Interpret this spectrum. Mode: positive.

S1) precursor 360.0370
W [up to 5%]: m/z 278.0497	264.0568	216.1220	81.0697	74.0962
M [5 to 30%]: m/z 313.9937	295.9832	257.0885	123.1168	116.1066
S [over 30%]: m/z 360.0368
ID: Ranked ion formulas (unconfirmed): C12H17ClNNaO6P+ (77% of fragment height). Low-mass fragments fit 123.1168 C9H15+, 116.1066 C6H14NO+, 81.0697 C6H9+, 74.0962 C4H12N+. Eluted at 1.7 min.

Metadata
Sample origin: Alternaria
Instrument: Q Exactive
Material: fungal culture extract
Extract: ethyl acetate
Time: 3 weeks
Method: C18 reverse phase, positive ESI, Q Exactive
Project: Chemical and Genetic Fungal Diversity
